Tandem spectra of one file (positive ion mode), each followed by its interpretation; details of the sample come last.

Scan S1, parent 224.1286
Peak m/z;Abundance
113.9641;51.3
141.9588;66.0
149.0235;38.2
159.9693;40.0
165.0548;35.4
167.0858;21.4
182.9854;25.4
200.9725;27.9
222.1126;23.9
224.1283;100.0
Ion formula probably C12H18NO3+. This spectrum alone may not be enough to confirm it. Much of the strong signal is not assigned to this ion. Observed at 10.2 min.

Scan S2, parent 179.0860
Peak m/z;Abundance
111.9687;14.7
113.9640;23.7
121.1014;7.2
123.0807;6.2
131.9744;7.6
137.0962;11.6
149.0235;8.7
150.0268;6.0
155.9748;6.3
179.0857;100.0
No formula scored well. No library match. Observed at 10.2 min.

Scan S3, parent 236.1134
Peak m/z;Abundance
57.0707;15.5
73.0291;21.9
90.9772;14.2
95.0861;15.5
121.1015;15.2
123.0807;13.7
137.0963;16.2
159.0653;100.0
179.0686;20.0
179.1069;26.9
Ion formula probably C9H18NO6+. Estimated probability 0.87. Observed at 10.2 min.
Peak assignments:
  159.0653: C7H11O4+ (loss of C2H7NO2)
  123.0807: C8H11O+
  95.0861: C7H11+
  73.0291: C3H5O2+
  57.0707: C4H9+
Possible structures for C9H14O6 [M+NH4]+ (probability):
  triacetin, CC(=O)OCC(COC(C)=O)OC(C)=O, p=30%
  other, p=70%

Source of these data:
Acquired on: Q Exactive HF-X
Run details: method: positive mode, MS2, Q Exactive HF-X; run type: blank
Dataset: DOM Interlab-LCMS 2021 - lab 18
Accession: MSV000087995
